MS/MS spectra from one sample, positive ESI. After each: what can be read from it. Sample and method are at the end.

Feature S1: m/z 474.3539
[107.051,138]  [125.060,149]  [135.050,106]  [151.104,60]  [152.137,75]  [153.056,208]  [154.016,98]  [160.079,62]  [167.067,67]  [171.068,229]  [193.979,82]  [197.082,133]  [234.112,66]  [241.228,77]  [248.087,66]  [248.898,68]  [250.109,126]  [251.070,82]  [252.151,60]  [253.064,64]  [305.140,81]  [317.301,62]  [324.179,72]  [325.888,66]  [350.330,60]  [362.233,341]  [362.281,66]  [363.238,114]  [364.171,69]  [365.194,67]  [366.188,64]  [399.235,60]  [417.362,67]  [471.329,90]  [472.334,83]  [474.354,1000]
Best ion formula, uncertain: C29H48NO4+. This scan alone may not settle the call. tR 584 s.

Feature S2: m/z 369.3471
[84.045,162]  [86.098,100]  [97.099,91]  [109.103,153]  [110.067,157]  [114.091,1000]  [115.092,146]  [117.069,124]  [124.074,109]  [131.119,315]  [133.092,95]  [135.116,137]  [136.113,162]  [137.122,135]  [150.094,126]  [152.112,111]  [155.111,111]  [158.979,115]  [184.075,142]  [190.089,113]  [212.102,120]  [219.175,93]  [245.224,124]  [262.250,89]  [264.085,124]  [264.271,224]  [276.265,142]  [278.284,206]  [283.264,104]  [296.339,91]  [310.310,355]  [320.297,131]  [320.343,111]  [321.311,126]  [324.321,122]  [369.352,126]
Neutral losses: C3H9NO2 to 278.284. Small ions: 136.113 C9H14N+, 84.045 C4H6NO+. Often a marker: 84.045 (glutamate or glutamine fragment); isomers are possible. Ranked ion formulas (unconfirmed): C22H45N2O2+ (score 0.46, explains 66%). tR 470 s.

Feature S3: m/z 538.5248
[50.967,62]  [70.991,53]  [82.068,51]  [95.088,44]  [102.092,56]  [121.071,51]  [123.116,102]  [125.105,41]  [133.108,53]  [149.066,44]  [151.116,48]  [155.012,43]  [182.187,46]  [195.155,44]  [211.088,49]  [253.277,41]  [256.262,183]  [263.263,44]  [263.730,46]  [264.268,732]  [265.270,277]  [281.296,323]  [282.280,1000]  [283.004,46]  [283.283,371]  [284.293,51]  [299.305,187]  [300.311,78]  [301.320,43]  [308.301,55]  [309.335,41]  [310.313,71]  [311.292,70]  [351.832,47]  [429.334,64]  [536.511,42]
Tentatively the lipid Cer 34:1;O2 (C34H67NO3, [M+H]+). This scan alone may not settle the call. Estimated probability 0.52. tR 658 s.
Fragment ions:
- m/z 102.092 C5H12NO+
- m/z 123.116 C9H15+
- m/z 256.262 C16H34NO+
- m/z 264.268 C18H34N+
- m/z 282.280 C18H36NO+
- m/z 284.293 C18H38NO+
- m/z 310.313 C20H40NO+

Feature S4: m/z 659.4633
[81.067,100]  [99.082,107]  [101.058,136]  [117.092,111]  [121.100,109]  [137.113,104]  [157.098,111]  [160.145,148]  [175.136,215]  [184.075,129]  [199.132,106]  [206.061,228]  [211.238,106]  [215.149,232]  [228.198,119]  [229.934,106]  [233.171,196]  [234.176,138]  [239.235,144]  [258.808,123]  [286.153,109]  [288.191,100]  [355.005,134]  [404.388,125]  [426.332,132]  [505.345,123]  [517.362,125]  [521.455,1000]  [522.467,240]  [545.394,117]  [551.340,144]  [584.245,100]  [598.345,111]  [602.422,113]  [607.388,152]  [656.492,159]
Small ions: 160.145 C7H18N3O+, 99.082 C6H11O+. tR 532 s.

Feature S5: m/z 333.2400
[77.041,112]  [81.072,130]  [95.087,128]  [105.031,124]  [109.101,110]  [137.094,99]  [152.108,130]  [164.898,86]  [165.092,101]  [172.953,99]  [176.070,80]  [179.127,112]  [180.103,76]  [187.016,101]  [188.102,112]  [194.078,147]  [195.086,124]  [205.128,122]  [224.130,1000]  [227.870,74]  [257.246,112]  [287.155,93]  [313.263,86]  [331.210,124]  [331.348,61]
Small ions: 109.101 C8H13+, 95.087 C7H11+. tR 509 s.

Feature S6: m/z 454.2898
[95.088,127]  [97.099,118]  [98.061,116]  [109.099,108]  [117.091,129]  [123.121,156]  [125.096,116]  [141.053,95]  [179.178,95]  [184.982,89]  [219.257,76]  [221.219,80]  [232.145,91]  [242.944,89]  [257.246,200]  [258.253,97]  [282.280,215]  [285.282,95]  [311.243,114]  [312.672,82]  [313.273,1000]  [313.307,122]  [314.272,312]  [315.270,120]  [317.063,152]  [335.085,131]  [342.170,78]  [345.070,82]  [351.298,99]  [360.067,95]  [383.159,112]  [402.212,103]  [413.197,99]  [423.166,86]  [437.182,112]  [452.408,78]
Tentatively the lipid LPE 16:0 (C21H44NO7P, [M+H]+). Estimated probability 0.57. tR 394 s.
Fragment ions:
- m/z 98.061 C5H8NO+
- m/z 117.091 C6H13O2+
- m/z 125.096 C8H13O+
- m/z 257.246 C16H33O2+
- m/z 282.280 C18H36NO+
- m/z 313.273 C19H37O3+
- m/z 342.170 C13H29NO7P+

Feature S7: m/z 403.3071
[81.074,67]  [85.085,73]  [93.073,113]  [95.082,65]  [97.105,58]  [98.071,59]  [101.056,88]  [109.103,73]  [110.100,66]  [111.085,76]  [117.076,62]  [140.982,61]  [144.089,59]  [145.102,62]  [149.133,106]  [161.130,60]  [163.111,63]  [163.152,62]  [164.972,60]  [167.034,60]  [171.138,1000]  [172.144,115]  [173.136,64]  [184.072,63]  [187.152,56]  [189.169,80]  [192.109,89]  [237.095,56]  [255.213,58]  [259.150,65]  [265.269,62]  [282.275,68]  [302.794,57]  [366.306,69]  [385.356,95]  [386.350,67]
[M+H]+ of C22H42O6; probably Triethylene glycol bis(2-ethylhexanoate), CCCCC(CC)C(=O)OCCOCCOCCOC(=O)C(CC)CCCC or a near isomer. Estimated probability 0.74. tR 516 s.
Candidates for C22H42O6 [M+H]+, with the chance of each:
- 0.43 Triethylene glycol bis(2-ethylhexanoate), CCCCC(CC)C(=O)OCCOCCOCCOC(=O)C(CC)CCCC
- 0.05 2-[2-(2-octanoyloxyethoxy)ethoxy]ethyl octanoate, CCCCCCCC(=O)OCCOCCOCCOC(=O)CCCCCCC
- 0.52 other
Fragment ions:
- m/z 145.102 C11H13+
- m/z 149.133 C11H17+
- m/z 163.111 C11H15O+
- m/z 171.138 C10H19O2+

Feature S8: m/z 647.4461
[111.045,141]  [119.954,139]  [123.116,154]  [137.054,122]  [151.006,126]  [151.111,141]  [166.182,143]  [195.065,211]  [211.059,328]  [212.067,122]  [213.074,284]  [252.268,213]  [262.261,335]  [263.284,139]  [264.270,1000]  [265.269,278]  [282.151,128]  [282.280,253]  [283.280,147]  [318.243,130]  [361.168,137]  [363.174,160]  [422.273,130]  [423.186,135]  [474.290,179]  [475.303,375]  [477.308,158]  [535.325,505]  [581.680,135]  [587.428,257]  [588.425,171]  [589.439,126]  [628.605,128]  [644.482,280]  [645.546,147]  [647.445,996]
Neutral losses: C2H4O2 to 587.428. tR 674 s.

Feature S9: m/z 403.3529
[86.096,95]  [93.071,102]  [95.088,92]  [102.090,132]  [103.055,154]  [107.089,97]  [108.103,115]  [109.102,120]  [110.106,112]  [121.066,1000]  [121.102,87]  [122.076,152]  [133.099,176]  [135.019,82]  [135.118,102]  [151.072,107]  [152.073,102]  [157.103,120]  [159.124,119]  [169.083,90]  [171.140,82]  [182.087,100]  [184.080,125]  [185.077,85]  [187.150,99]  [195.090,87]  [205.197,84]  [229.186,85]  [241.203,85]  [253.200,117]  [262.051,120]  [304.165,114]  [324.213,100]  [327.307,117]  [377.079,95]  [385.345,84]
Small ions: 135.118 C10H15+, 121.102 C9H13+, 121.066 C8H9O+, 109.102 C8H13+, 103.055 C8H7+, 93.071 C7H9+, 86.096 C5H12N+. Ranked ion formulas (unconfirmed): C22H47N2O4+ (score 0.31, explains 45%). tR 523 s.

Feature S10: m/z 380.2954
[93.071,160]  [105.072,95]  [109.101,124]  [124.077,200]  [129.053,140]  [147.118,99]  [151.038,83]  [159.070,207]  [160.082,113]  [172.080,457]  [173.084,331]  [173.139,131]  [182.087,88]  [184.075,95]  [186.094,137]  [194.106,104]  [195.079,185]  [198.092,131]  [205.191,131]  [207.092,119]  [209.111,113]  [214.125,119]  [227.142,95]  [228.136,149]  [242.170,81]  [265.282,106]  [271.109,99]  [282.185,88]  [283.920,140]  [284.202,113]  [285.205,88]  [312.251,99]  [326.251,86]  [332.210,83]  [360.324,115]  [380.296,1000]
Best ion formula, uncertain: C26H38NO+. This scan alone may not settle the call. tR 496 s.

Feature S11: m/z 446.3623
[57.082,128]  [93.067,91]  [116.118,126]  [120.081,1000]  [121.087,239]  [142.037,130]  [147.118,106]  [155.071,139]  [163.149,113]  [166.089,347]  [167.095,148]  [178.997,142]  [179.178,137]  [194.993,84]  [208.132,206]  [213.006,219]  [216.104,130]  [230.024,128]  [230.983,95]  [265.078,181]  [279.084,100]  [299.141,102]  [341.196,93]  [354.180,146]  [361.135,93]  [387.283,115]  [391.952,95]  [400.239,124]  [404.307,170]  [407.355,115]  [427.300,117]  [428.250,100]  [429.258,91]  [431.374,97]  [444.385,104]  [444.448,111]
Ion C28H48NO3+, likely [M+H]+ of C28H47NO3; structure open. tR 591 s.

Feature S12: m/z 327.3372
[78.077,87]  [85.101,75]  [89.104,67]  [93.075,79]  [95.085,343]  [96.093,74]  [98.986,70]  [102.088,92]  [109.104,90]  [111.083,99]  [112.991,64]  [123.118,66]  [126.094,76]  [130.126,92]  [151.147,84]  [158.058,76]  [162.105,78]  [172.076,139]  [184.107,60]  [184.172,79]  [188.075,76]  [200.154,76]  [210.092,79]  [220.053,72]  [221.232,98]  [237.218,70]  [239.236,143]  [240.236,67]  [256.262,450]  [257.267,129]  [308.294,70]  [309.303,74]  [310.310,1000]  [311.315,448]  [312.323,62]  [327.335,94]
[M+H]+ of C20H42N2O; probably palmitoylputrescine, CCCCCCCCCCCCCCCC(=O)NCCCCN or a near isomer. Estimated probability 0.73. tR 403 s.
Candidates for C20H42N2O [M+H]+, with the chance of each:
- 0.15 palmitoylputrescine, CCCCCCCCCCCCCCCC(=O)NCCCCN
- 0.06 N-(2-aminoethyl)octadecanamide, CCCCCCCCCCCCCCCCCC(=O)NCCN
- 0.79 other
Fragment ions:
- m/z 85.101 C6H13+
- m/z 95.085 C7H11+
- m/z 123.118 C9H15+
- m/z 239.236 C16H31O+ loss of C4H12N2
- m/z 256.262 C16H34NO+ loss of C4H9N
- m/z 310.310 C20H40NO+ loss of NH3
- m/z 327.335 C20H43N2O+ (precursor)

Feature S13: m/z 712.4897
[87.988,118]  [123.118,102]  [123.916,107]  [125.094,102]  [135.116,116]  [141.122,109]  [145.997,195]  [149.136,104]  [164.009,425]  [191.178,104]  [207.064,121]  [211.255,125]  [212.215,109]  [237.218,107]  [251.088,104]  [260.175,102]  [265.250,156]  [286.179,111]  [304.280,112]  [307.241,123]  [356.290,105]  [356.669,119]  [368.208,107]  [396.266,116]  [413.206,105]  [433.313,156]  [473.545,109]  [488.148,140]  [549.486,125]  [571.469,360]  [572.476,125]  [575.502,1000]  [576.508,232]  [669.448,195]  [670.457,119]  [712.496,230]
Best ion formula, uncertain: C39H71NO8P+. This scan alone may not settle the call. Estimated probability 0.66. tR 613 s.
Fragment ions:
- m/z 135.116 C10H15+
- m/z 207.064 C11H11O4+
- m/z 396.266 C22H39NO3P+
- m/z 413.206 C21H34O6P+
- m/z 549.486 C35H65O4+
- m/z 571.469 C37H63O4+
- m/z 572.476 C33H67NO4P+
- m/z 575.502 C37H67O4+
- m/z 669.448 C37H66O8P+ loss of C2H5N
- m/z 712.496 C39H71NO8P+ (precursor)

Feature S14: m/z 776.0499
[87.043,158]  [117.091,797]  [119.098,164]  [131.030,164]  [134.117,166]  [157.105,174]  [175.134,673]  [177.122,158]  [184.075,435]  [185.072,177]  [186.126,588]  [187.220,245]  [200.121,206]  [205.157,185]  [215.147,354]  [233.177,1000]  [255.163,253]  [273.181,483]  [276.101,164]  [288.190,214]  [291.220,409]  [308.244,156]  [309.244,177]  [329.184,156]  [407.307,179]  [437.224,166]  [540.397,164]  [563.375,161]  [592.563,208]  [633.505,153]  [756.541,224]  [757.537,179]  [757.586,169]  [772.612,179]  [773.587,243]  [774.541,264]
Small ions: 134.117 C6H16NO2+, 87.043 C4H7O2+. tR 595 s.

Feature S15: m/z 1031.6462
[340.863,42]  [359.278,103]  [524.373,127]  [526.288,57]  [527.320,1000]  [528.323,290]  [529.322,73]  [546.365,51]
Best ion formula, uncertain: C52H96NaO18+. Some main peaks are unassigned, so the spectrum may be mixed. tR 444 s.

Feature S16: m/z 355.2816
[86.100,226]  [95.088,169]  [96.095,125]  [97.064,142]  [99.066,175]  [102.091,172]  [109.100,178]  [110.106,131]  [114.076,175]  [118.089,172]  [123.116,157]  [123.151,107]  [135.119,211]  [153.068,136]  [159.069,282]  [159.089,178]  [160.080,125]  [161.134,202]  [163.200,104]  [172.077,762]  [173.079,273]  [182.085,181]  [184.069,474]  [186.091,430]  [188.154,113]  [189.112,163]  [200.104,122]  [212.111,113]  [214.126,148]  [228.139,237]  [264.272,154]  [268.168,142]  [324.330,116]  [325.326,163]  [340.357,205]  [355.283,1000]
Best ion formula, uncertain: C21H39O4+. This spectrum alone may not be enough to confirm it. Some main peaks are unassigned, so the spectrum may be mixed. tR 486 s.

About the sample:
Species named by the depositors: Homo sapiens
MS platform: maXis
Preparation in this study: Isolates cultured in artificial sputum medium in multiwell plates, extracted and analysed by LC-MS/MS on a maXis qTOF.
Medium: artificial sputum medium
Material: culture
Dataset: CF Strains ASM Media
Accession: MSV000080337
